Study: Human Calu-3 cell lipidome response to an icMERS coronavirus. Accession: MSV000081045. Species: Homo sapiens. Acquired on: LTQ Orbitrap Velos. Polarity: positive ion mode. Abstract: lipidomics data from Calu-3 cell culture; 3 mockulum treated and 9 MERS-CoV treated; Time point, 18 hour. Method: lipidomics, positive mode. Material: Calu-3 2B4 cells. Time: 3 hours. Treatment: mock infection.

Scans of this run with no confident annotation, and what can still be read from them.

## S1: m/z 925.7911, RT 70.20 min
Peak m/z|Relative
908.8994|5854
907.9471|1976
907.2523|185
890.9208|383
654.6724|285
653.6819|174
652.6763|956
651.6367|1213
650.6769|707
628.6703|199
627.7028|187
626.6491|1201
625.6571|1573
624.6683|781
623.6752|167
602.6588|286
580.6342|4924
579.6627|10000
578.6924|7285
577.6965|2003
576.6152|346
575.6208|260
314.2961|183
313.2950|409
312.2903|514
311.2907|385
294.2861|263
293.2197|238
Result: Best ion formula, uncertain: C58H105N2O6+. This ion alone may not settle the call.

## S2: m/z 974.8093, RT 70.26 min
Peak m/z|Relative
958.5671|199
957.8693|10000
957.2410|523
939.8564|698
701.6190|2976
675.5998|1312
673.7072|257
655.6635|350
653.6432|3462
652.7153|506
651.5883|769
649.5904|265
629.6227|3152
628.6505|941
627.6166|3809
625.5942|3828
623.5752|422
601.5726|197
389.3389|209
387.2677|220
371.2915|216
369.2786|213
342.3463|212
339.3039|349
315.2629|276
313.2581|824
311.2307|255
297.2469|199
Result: Best ion formula, uncertain: C63H108NO6+. This scan alone may not settle the call.

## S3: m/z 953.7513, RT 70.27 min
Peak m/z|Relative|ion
937.0063|181|
935.9711|486|
697.6343|268|
672.6229|2168|C48H80O+•
671.6658|10000|C44H88NaO2+
669.6517|141|
653.7371|126|
652.7341|164|
650.6535|175|
649.7540|685|
645.7357|127|
626.6271|1303|
625.6638|6914|
621.6398|126|
607.6982|265|
606.6866|522|
605.6727|405|
604.6799|282|
603.6968|596|
351.3010|901|
Result: Best ion formula, uncertain: C61H102NaO6+.

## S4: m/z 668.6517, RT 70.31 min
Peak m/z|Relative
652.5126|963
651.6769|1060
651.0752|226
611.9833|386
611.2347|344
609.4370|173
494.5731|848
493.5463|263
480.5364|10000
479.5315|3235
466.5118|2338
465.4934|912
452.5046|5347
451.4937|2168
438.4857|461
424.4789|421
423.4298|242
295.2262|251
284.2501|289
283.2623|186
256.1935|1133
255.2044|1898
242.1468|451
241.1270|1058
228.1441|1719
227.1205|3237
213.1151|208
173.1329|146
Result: Best ion formula, uncertain: C42H86NO4+. This scan alone may not settle the call.

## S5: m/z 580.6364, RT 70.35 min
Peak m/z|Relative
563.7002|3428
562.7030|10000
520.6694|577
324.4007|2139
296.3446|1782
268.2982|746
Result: Likely inorganic or metal-containing ion. This scan alone may not settle the call. (p = 0.78)

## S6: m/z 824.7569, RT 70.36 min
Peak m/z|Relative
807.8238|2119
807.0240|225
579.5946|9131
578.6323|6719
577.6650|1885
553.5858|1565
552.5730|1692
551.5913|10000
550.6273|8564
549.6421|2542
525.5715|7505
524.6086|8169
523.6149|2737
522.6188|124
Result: Best ion formula, uncertain: C51H100NO6+. What was isolated is the M+2 isotope of that ion.

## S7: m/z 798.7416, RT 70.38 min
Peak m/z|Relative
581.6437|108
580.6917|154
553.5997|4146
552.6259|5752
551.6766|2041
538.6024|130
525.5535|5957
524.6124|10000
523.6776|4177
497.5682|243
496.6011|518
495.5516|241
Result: Best ion formula, uncertain: C49H98NO6+. What was isolated is the M+2 isotope of that ion.

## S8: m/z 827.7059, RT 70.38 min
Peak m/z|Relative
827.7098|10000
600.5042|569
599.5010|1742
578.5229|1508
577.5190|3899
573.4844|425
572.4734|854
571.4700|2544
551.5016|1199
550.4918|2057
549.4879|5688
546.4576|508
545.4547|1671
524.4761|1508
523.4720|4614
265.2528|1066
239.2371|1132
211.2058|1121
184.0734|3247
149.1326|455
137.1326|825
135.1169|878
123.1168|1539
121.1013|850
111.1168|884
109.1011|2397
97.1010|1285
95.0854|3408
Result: Fragments with one fitting formula: 149.1326 C11H17+, 137.1326 C10H17+, 135.1169 C10H15+, 123.1168 C9H15+, 121.1013 C9H13+, 111.1168 C8H15+, 109.1011 C8H13+, 97.1010 C7H13+, 95.0854 C7H11+.
